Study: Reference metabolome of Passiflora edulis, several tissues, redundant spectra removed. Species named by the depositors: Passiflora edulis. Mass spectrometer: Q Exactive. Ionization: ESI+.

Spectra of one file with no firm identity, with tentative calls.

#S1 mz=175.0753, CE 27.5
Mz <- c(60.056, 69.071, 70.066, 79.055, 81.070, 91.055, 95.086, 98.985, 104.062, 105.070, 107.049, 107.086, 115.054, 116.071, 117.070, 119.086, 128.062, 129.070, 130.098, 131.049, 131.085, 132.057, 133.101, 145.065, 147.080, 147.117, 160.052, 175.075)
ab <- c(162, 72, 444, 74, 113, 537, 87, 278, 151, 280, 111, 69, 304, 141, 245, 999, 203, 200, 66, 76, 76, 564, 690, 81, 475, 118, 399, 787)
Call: Neutral losses: CO to 147.080, CH2O2 to 129.070, C2H4O2 to 115.054. By mass alone: 147.080 C10H11O+, 131.085 C10H11+, 131.049 C9H7O+, 129.070 C10H9+, 119.086 C9H11+, 117.070 C9H9+, 115.054 C9H7+, 107.086 C8H11+, 107.049 C7H7O+, 105.070 C8H9+, 95.086 C7H11+, 91.055 C7H7+, 81.070 C6H9+.

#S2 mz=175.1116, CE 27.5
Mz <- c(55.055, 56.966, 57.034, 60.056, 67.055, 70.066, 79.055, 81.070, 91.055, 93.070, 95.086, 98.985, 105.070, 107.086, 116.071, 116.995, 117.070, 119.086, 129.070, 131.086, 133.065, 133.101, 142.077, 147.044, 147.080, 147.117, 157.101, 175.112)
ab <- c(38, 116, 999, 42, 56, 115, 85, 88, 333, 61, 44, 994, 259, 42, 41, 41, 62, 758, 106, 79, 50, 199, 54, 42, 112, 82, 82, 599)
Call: Neutral losses: C2H4 to 147.080, C2H2O to 133.101, C2H6O to 129.070. By mass alone: 147.117 C11H15+, 147.080 C10H11O+, 133.101 C10H13+, 131.086 C10H11+, 129.070 C10H9+, 119.086 C9H11+, 117.070 C9H9+, 105.070 C8H9+, 93.070 C7H9+, 91.055 C7H7+, 81.070 C6H9+.

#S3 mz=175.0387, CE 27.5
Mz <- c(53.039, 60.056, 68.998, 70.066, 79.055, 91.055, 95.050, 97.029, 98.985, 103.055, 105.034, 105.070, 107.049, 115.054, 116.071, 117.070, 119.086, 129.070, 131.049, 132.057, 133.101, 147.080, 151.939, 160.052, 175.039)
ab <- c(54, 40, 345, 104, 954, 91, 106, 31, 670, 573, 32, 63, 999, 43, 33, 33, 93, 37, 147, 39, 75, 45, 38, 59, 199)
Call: Neutral losses: CO2 to 131.049. By mass alone: 131.049 C9H7O+, 107.049 C7H7O+, 103.055 C8H7+, 95.050 C6H7O+, 91.055 C7H7+, 79.055 C6H7+.

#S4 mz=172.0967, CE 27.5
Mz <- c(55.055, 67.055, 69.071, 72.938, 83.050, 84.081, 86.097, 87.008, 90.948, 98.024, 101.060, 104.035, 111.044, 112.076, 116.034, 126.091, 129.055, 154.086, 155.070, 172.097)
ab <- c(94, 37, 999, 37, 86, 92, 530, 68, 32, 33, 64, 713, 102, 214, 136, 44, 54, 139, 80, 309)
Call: Likely formula C8H13NO3 ([M+H]+, ion C8H14NO3+). (p = 0.72).
Peak assignments: 55.055 = C4H7+; 69.071 = C5H9+; 83.050 = C5H7O+ (C3H7NO2 lost); 84.081 = C5H10N+ (C3H4O3 lost); 86.097 = C5H12N+ (C3H2O3 lost); 87.008 = C3H3O3+ (C5H11N lost); 101.060 = C5H9O2+ (C3H5NO lost); 104.035 = C3H6NO3+ (C5H8 lost); 111.044 = C6H7O2+ (C2H7NO lost); 112.076 = C6H10NO+ (C2H4O2 lost); 116.034 = C4H6NO3+ (C4H8 lost); 126.091 = C7H12NO+ (CH2O2 lost); 129.055 = C6H9O3+ (C2H5N lost); 154.086 = C8H12NO2+ (H2O lost); 155.070 = C8H11O3+ (NH3 lost); 172.097 = C8H14NO3+ (precursor)

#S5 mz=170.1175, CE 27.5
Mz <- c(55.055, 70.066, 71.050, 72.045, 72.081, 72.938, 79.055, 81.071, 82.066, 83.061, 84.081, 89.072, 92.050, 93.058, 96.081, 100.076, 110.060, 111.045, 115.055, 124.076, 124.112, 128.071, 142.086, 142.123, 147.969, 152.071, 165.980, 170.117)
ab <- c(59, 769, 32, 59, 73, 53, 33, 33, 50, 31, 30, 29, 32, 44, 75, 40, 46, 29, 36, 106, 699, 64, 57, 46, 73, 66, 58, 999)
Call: Likely formula C9H15NO2 ([M+H]+, ion C9H16NO2+). (p = 0.85).
Peak assignments: 55.055 = C4H7+; 70.066 = C4H8N+; 71.050 = C4H7O+ (C5H9NO lost); 72.045 = C3H6NO+ (C6H10O lost); 72.081 = C4H10N+ (C5H6O2 lost); 79.055 = C6H7+ (C3H9NO2 lost); 81.071 = C6H9+ (C3H7NO2 lost); 82.066 = C5H8N+ (C4H8O2 lost); 92.050 = C6H6N+ (C3H10O2 lost); 96.081 = C6H10N+ (C3H6O2 lost); 100.076 = C5H10NO+ (C4H6O lost); 110.060 = C6H8NO+ (C3H8O lost); 124.076 = C7H10NO+ (C2H6O lost); 124.112 = C8H14N+ (CH2O2 lost); 128.071 = C6H10NO2+ (C3H6 lost); 142.086 = C7H12NO2+ (C2H4 lost); 142.123 = C8H16NO+ (CO lost); 170.117 = C9H16NO2+ (precursor)

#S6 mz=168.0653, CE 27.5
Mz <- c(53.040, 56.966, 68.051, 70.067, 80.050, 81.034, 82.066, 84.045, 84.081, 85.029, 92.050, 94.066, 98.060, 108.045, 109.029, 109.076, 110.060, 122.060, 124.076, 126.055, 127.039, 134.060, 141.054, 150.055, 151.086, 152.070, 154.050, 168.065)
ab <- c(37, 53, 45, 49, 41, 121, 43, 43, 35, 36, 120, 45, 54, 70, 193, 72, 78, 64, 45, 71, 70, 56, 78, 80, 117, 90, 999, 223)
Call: Likely formula C8H9NO3 ([M+H]+, ion C8H10NO3+). (p = 0.86).
Peak assignments: 80.050 = C5H6N+ (C3H4O3 lost); 81.034 = C5H5O+ (C3H5NO2 lost); 82.066 = C5H8N+ (C3H2O3 lost); 84.045 = C4H6NO+ (C4H4O2 lost); 92.050 = C6H6N+ (C2H4O3 lost); 94.066 = C6H8N+ (C2H2O3 lost); 98.060 = C5H8NO+ (C3H2O2 lost); 108.045 = C6H6NO+ (C2H4O2 lost); 109.029 = C6H5O2+ (C2H5NO lost); 110.060 = C6H8NO+ (C2H2O2 lost); 122.060 = C7H8NO+ (CH2O2 lost); 124.076 = C7H10NO+ (CO2 lost); 126.055 = C6H8NO2+ (C2H2O lost); 127.039 = C6H7O3+ (C2H3N lost); 141.054 = C7H9O3+ (HCN lost); 150.055 = C8H8NO2+ (H2O lost); 154.050 = C7H8NO3+ (CH2 lost); 168.065 = C8H10NO3+ (precursor)

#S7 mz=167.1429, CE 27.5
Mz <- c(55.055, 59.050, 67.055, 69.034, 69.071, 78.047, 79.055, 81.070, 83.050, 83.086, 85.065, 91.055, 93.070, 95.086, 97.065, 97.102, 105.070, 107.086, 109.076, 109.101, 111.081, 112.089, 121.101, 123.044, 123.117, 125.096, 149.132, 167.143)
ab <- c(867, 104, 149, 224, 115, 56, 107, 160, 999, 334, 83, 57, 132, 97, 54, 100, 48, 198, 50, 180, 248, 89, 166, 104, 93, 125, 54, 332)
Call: Likely formula C11H18O ([M+H]+, ion C11H19O+). (p = 0.72).
Candidates for C11H18O [M+H]+, with the chance of each: 43% 2,4-Undecadienal, CCCCCCC=CC=CC=O; 11% undec-4-en-1-yn-3-ol, C#CC(O)C=CCCCCCC; 46% other
Peak assignments: 55.055 = C4H7+; 59.050 = C3H7O+; 67.055 = C5H7+; 69.034 = C4H5O+ (C7H14 lost); 69.071 = C5H9+ (C6H10O lost); 79.055 = C6H7+ (C5H12O lost); 81.070 = C6H9+ (C5H10O lost); 83.050 = C5H7O+ (C6H12 lost); 83.086 = C6H11+ (C5H8O lost); 85.065 = C5H9O+ (C6H10 lost); 91.055 = C7H7+ (C4H12O lost); 93.070 = C7H9+ (C4H10O lost); 95.086 = C7H11+ (C4H8O lost); 97.065 = C6H9O+ (C5H10 lost); 97.102 = C7H13+ (C4H6O lost); 105.070 = C8H9+ (C3H10O lost); 107.086 = C8H11+ (C3H8O lost); 109.101 = C8H13+ (C3H6O lost); 111.081 = C7H11O+ (C4H8 lost); 121.101 = C9H13+ (C2H6O lost); 123.117 = C9H15+ (C2H4O lost); 125.096 = C8H13O+ (C3H6 lost); 149.132 = C11H17+ (H2O lost); 167.143 = C11H19O+ (precursor)

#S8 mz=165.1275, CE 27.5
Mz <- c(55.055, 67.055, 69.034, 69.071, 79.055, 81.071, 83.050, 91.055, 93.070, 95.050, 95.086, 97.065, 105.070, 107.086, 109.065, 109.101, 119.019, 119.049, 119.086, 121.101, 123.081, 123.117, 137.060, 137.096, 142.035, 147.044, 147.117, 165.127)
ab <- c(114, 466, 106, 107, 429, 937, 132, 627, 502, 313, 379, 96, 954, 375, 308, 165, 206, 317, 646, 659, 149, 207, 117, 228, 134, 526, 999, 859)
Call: Likely formula C11H16O ([M+H]+, ion C11H17O+). Class: Organooxygen compounds. (p = 0.80).
Candidates for C11H16O [M+H]+, with the chance of each: 10% bicyclo[5.3.1]undec-7-en-2-one, O=C1CCCCC2=CCCC1C2; 90% other
Peak assignments: 55.055 = C4H7+; 67.055 = C5H7+ (C6H10O lost); 69.034 = C4H5O+ (C7H12 lost); 69.071 = C5H9+ (C6H8O lost); 79.055 = C6H7+ (C5H10O lost); 81.071 = C6H9+ (C5H8O lost); 83.050 = C5H7O+ (C6H10 lost); 91.055 = C7H7+ (C4H10O lost); 93.070 = C7H9+ (C4H8O lost); 95.050 = C6H7O+ (C5H10 lost); 95.086 = C7H11+ (C4H6O lost); 97.065 = C6H9O+ (C5H8 lost); 105.070 = C8H9+ (C3H8O lost); 107.086 = C8H11+ (C3H6O lost); 109.065 = C7H9O+ (C4H8 lost); 109.101 = C8H13+ (C3H4O lost); 119.086 = C9H11+ (C2H6O lost); 121.101 = C9H13+ (C2H4O lost); 123.081 = C8H11O+ (C3H6 lost); 123.117 = C9H15+ (C2H2O lost); 137.096 = C9H13O+ (C2H4 lost); 147.117 = C11H15+ (H2O lost); 165.127 = C11H17O+ (precursor)

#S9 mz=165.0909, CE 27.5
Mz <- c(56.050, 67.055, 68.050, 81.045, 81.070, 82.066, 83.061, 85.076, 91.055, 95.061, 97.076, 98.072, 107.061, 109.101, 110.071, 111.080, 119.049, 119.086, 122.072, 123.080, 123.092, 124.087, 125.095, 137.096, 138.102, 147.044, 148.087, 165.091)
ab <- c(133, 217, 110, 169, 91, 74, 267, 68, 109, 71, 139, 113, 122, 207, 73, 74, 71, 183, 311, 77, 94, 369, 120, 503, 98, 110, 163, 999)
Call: Neutral losses: CO to 137.096, C2H2O to 123.080, CH2O2 to 119.086, C2H6O to 119.049. By mass alone: 137.096 C9H13O+, 124.087 C6H10N3+, 123.092 C7H11N2+, 119.086 C9H11+, 110.071 C5H8N3+, 109.101 C8H13+, 107.061 C6H7N2+, 98.072 C4H8N3+, 97.076 C5H9N2+, 95.061 C5H7N2+, 91.055 C7H7+, 85.076 C4H9N2+, 81.070 C6H9+.

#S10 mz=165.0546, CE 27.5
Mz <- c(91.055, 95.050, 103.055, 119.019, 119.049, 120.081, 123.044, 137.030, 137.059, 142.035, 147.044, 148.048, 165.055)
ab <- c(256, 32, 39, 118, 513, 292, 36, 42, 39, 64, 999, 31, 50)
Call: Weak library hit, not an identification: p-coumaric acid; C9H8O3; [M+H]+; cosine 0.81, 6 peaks. Formula candidates: C9H9O3+, score 0.97. Top candidate: [M+H]+ of C9H8O3. Under C9H9O3+: main product ions: 147.044 C9H7O2+, 119.049 C8H7O+, 91.055 C7H7+. Neutral losses: H2O to 147.044, CH2O2 to 119.049, C2H2O3 to 91.055.

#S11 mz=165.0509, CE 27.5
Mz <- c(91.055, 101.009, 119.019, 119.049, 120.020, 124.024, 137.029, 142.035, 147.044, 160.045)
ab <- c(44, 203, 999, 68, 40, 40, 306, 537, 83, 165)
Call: Reads as magnesium adduct ion (MgC6H9N2O2+). (p = 0.76)

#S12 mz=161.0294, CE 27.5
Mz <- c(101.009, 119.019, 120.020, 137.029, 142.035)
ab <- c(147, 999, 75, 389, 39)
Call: Reads as magnesium adduct ion (MgC4H9O5+). (p = 0.83)

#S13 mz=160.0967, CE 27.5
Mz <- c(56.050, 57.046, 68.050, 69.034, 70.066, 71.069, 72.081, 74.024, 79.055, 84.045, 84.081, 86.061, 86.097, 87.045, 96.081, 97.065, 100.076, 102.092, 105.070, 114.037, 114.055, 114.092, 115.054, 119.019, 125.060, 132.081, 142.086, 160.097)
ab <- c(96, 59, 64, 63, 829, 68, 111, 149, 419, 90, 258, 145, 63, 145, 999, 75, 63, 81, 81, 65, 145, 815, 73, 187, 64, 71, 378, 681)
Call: Likely formula C7H13NO3 ([M+H]+, ion C7H14NO3+). (p = 0.88).
Peak assignments: 56.050 = C3H6N+; 68.050 = C4H6N+ (C3H8O3 lost); 69.034 = C4H5O+ (C3H9NO2 lost); 70.066 = C4H8N+ (C3H6O3 lost); 72.081 = C4H10N+ (C3H4O3 lost); 74.024 = C2H4NO2+ (C5H10O lost); 79.055 = C6H7+ (CH7NO3 lost); 84.045 = C4H6NO+ (C3H8O2 lost); 84.081 = C5H10N+ (C2H4O3 lost); 86.061 = C4H8NO+ (C3H6O2 lost); 86.097 = C5H12N+ (C2H2O3 lost); 87.045 = C4H7O2+ (C3H7NO lost); 96.081 = C6H10N+ (CH2O2 + H2O lost); 97.065 = C6H9O+ (CH5NO2 lost); 100.076 = C5H10NO+ (C2H4O2 lost); 102.092 = C5H12NO+ (C2H2O2 lost); 114.055 = C5H8NO2+ (C2H6O lost); 114.092 = C6H12NO+ (CH2O2 lost); 125.060 = C7H9O2+ (H2O + NH3 lost); 142.086 = C7H12NO2+ (H2O lost); 160.097 = C7H14NO3+ (precursor)

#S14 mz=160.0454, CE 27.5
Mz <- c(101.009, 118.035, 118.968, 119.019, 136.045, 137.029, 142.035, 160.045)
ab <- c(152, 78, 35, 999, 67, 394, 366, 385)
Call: Reads as magnesium adduct ion (MgC4H10NO4+). (p = 0.59)

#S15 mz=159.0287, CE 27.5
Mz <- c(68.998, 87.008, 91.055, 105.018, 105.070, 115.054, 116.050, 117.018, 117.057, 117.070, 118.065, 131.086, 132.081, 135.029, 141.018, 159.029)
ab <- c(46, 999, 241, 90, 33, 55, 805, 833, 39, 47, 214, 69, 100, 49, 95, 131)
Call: Best ion formula, uncertain: C6H7O5+. (p = 0.76).
Peak assignments: 68.998 = C3HO2+ (C3H6O3 lost); 87.008 = C3H3O3+ (C3H4O2 lost); 105.018 = C3H5O4+ (C3H2O lost); 117.018 = C4H5O4+ (C2H2O lost); 141.018 = C6H5O4+ (H2O lost); 159.029 = C6H7O5+ (precursor)

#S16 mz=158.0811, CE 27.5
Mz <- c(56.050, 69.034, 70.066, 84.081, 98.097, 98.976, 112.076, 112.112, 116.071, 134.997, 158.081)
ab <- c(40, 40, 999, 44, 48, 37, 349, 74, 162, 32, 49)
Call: Likely N-acetylproline, CC(=O)N1CCCC1C(=O)O (C7H11NO3, [M+H]+). Class: Carboxylic acids and derivatives. (p = 0.80).
Candidates for C7H11NO3 [M+H]+, with the chance of each: 80% N-acetylproline, CC(=O)N1CCCC1C(=O)O; 20% other
Peak assignments: 56.050 = C3H6N+; 69.034 = C4H5O+ (C3H7NO2 lost); 70.066 = C4H8N+ pyrrolinium (proline/pyrrolidine immonium); 84.081 = C5H10N+ (C2H2O3 lost); 112.076 = C6H10NO+ (CH2O2 lost); 116.071 = C5H10NO2+ (C2H2O lost); 158.081 = C7H12NO3+ (precursor)

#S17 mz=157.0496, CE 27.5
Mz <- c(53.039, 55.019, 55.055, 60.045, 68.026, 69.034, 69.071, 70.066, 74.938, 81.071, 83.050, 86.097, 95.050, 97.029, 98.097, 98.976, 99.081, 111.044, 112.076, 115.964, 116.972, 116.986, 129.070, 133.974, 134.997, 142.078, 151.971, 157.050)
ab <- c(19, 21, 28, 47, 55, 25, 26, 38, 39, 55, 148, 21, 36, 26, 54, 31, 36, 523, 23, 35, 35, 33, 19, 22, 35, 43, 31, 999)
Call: Best ion formula, uncertain: C7H9O4+. The call may need more than this one scan. (p = 0.53).
Peak assignments: 55.019 = C3H3O+; 55.055 = C4H7+; 69.034 = C4H5O+ (C3H4O3 lost); 69.071 = C5H9+ (C2O4 lost); 83.050 = C5H7O+ (C2H2O3 lost); 95.050 = C6H7O+ (CH2O3 lost); 97.029 = C5H5O2+ (C2H4O2 lost); 111.044 = C6H7O2+ (CH2O2 lost); 157.050 = C7H9O4+ (precursor)

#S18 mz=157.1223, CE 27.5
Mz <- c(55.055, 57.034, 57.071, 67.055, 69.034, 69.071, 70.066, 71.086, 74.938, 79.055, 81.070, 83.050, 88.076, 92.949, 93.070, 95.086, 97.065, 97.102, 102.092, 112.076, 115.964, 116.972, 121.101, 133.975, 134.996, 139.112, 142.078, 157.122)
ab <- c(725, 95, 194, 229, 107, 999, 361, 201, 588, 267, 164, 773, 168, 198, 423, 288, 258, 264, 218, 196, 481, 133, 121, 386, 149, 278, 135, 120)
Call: Neutral losses: H2O to 139.112, 2 H2O to 121.101, C2H4O2 to 97.102. By mass alone: 139.112 C9H15O+, 112.076 C6H10NO+, 102.092 C5H12NO+, 97.102 C7H13+, 97.065 C6H9O+, 95.086 C7H11+, 88.076 C4H10NO+, 83.050 C5H7O+, 81.070 C6H9+.

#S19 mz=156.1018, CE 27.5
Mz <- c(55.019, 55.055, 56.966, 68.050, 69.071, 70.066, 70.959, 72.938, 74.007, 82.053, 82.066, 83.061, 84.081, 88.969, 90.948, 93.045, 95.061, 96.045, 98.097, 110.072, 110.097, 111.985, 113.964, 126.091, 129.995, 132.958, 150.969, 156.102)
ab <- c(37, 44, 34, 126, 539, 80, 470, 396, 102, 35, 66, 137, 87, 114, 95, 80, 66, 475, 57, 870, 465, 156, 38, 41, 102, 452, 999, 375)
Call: The ion is C8H14NO2+.
